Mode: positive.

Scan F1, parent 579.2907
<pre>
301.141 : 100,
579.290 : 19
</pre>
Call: Ion formula probably C32H44NaO8+. Observed at 9.5 min.
Assigned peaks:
  301.141 C16H22NaO4+
  579.290 precursor

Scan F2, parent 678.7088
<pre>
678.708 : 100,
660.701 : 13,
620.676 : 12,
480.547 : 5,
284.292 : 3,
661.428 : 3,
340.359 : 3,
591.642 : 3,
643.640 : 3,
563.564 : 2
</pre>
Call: Ion formula probably C45H92NO2+. Observed at 9.5 min.
Assigned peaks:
  340.359 C22H46NO+
  480.547 C33H70N+
  591.642 C41H83O+ (loss of C4H9NO)
  620.676 C42H86NO+ (loss of C3H6O)
  660.701 C45H90NO+ (loss of H2O)
  678.708 precursor

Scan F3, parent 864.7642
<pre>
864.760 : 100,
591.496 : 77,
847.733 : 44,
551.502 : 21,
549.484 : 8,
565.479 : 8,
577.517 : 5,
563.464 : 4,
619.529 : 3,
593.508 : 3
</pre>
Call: Ion formula probably C53H102NO7+. Observed at 9.5 min.
Assigned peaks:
  549.484 C35H65O4+
  551.502 C35H67O4+
  563.464 C35H63O5+
  565.479 C35H65O5+
  577.517 C37H69O4+
  591.496 C37H67O5+
  619.529 C39H71O5+
  847.733 C53H99O7+ (loss of NH3)
  864.760 precursor

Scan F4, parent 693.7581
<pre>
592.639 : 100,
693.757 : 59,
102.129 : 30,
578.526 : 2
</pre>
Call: Reads as inorganic or metal-containing ion. Observed at 9.6 min.

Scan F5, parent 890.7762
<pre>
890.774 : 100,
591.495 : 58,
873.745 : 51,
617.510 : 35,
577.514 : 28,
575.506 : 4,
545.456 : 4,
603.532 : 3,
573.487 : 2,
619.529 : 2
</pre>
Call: Ion formula probably C55H104NO7+. Observed at 9.6 min.
Assigned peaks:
  545.456 C35H61O4+
  575.506 C37H67O4+
  591.495 C37H67O5+
  603.532 C39H71O4+
  617.510 C39H69O5+
  890.774 precursor

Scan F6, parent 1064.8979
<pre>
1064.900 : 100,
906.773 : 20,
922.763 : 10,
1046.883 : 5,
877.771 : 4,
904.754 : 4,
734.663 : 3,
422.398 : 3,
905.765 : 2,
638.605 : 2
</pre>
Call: Likely formula C64H121NO10 ([M+H]+, ion C64H122NO10+). A better scan would help confirm this. Observed at 9.6 min.
Candidates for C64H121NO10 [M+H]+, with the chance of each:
  24% CCCCCCC=CCCCCCCCCCC(=O)OC1C(OCC(NC(=O)C(O)CCCCCCCCCCCCCCCCCCCC)C(O)C=CCCCCCCCCCCCCC)OC(CO)C(O)C1O
  76% not listed
Assigned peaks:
  422.398 C27H52NO2+
  638.605 C40H80NO4+
  734.663 C46H88NO5+
  877.771 C51H105O10+
  904.754 C55H102NO8+
  906.773 C55H104NO8+
  1064.900 precursor

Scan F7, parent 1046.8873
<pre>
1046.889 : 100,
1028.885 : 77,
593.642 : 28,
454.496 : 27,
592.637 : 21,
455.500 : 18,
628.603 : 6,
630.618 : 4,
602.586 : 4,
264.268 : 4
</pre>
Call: Ion formula probably C64H120NO9+. Another ion of the same compound would help confirm this. Observed at 9.6 min.
Assigned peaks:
  264.268 C18H34N+
  454.496 C30H64NO+
  592.637 C40H82NO+
  602.586 C40H76NO2+
  628.603 C42H78NO2+
  630.618 C42H80NO2+
  1028.885 C64H118NO8+ (loss of H2O)
  1046.889 precursor

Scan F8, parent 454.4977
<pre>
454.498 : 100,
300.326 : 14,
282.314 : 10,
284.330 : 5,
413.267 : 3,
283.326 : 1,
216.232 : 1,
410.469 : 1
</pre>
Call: Likely formula C30H64NO ([M]+, ion C30H64NO+). Observed at 9.7 min.
Assigned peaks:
  216.232 C13H30NO+
  282.314 C19H40N+
  284.330 C19H42N+
  300.326 C19H42NO+
  410.469 C28H60N+ (loss of C2H4O)
  454.498 precursor

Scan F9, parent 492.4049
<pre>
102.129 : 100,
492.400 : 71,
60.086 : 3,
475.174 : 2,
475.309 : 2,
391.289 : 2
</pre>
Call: Fragments with one fitting formula: 102.129 C6H16N+. Candidate ion formulas, none certain: C30H54NO4+ (score 0.40, explains 50%). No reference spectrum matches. Observed at 9.9 min.

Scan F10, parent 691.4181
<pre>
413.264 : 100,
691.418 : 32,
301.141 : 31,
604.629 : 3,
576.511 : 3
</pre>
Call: Ion formula probably C40H60NaO8+. Observed at 9.9 min.
Assigned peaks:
  301.141 C16H22NaO4+
  413.264 C24H38NaO4+
  691.418 precursor

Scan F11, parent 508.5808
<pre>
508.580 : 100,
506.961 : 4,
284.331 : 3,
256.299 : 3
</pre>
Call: Ion formula C35H74N+; adduct and structure open. Likely class: Organonitrogen compounds. Observed at 9.9 min.
Candidates, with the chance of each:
  33% N-hexadecyl-N-methyloctadecan-1-amine, CCCCCCCCCCCCCCCCCCN(C)CCCCCCCCCCCCCCCC as [M+H]+
  4% heptadecyl-hexadecyl-dimethylazanium, CCCCCCCCCCCCCCCCC[N+](C)(C)CCCCCCCCCCCCCCCC as [M]+
  63% not listed
Assigned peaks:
  256.299 C17H38N+
  284.331 C19H42N+
  508.580 precursor

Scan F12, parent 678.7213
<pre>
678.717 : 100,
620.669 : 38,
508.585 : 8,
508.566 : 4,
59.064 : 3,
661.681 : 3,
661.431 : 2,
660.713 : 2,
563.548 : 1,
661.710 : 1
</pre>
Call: Reads as inorganic or metal-containing ion. Observed at 10.0 min.

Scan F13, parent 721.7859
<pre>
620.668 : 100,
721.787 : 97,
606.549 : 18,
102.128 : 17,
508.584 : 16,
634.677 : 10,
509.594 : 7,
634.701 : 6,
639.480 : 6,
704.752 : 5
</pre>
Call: Fragments with one fitting formula: 102.128 C6H16N+. Candidate ion formulas, none certain: C48H101N2O+ (score 0.13, explains 59%). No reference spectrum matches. Observed at 10.0 min.

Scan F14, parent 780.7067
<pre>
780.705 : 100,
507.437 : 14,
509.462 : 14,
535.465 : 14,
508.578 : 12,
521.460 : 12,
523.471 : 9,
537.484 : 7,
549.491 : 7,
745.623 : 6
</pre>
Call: Ion formula C48H94NO6+; adduct and structure open. A better scan would help confirm this. Observed at 10.0 min.

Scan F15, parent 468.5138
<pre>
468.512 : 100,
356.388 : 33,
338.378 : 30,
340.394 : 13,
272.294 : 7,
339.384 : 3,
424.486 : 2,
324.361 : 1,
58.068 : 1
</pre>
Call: Likely formula C31H66NO ([M]+, ion C31H66NO+). Observed at 10.0 min.
Assigned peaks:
  272.294 C17H38NO+
  338.378 C23H48N+
  340.394 C23H50N+
  356.388 C23H50NO+
  424.486 C29H62N+ (loss of C2H4O)
  468.512 precursor

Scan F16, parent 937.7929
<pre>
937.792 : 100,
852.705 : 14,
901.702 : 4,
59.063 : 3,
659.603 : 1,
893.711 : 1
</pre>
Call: Ion formula probably C59H105N2O6+. Another ion of the same compound would help confirm this. Observed at 10.1 min.
Assigned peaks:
  659.603 C43H79O4+
  852.705 C54H94NO6+ (loss of C5H11N)
  937.792 precursor

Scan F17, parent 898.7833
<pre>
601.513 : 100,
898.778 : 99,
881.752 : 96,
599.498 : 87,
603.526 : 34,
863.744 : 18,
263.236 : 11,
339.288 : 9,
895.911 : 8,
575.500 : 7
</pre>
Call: Ion formula C57H104NO6+; adduct and structure open. Observed at 10.2 min.

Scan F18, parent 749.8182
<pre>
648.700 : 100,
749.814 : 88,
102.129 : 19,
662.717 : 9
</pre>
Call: Fragments with one fitting formula: 102.129 C6H16N+. Candidate ion formulas, none certain: C50H105N2O+ (score 0.16, explains 84%). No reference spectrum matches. Observed at 10.3 min.

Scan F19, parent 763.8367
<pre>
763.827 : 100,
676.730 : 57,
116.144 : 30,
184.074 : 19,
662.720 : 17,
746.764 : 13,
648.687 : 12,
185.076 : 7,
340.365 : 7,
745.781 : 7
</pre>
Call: Fragments with one fitting formula: 116.144 C7H18N+. Formula: undetermined. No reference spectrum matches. Observed at 10.3 min.

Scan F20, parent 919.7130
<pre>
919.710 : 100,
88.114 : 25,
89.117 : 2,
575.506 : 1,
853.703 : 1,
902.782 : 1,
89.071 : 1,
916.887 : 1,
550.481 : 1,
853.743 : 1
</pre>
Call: Ion formula probably C57H100KO6+. Another ion of the same compound would help confirm this. Observed at 10.3 min.

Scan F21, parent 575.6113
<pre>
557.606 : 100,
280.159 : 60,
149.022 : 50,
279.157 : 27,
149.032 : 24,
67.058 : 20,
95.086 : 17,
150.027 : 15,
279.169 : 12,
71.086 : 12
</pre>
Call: Ion formula probably C40H79O+. Observed at 10.7 min.

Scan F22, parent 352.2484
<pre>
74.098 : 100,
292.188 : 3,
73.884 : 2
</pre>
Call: Ion formula C20H34NO4+; adduct and structure open. A better scan would help confirm this. Observed at 10.9 min.

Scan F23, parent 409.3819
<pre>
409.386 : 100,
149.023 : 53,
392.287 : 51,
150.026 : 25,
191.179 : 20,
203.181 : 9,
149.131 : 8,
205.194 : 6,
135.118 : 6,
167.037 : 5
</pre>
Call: Fragments with one fitting formula: 135.118 C10H15+. Formula: undetermined. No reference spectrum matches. Observed at 11.0 min.

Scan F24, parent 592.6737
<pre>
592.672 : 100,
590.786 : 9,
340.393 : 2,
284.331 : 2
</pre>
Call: Ion formula probably C41H86N+. A better scan would help confirm this. Observed at 11.0 min.

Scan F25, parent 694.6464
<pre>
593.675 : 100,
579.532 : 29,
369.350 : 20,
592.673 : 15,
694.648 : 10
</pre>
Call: Reads as inorganic or metal-containing ion. Observed at 11.0 min.

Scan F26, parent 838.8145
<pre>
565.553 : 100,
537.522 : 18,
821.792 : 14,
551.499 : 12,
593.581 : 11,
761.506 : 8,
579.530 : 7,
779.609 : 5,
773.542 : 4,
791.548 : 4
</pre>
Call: Ion formula probably C53H108NO5+. Observed at 11.2 min.
Assigned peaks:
  537.522 C35H69O3+
  565.553 C37H73O3+
  821.792 C53H105O5+ (loss of NH3)

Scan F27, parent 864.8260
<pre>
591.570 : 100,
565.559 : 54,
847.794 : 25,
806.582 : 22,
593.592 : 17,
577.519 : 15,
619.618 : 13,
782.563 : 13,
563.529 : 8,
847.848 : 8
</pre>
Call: Ion formula probably C55H108NO5+. What was isolated is the M+2 isotope of that ion. Observed at 11.2 min.

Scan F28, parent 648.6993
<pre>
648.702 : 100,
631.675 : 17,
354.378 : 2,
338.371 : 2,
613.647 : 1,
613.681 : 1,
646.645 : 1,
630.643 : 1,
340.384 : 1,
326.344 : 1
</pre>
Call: Ion formula probably C44H90NO+. Observed at 11.2 min.
Assigned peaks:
  631.675 C44H87O+ (loss of NH3)
  648.702 precursor

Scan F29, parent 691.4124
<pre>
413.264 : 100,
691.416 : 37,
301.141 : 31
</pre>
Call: Ion formula probably C40H60NaO8+. A better scan would help confirm this. Observed at 11.3 min.
Assigned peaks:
  413.264 C24H38NaO4+
  691.416 precursor

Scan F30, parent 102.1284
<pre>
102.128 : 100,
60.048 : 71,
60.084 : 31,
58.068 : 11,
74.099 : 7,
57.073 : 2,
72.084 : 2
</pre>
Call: Ion formula probably C6H16N+. Observed at 11.3 min.

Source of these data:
Organism: Mus musculus
Sample: strain: C57BL/6; material: dorsal root ganglia; time: 16 weeks of age; treatment: high-fat diet plus streptozotocin
Study: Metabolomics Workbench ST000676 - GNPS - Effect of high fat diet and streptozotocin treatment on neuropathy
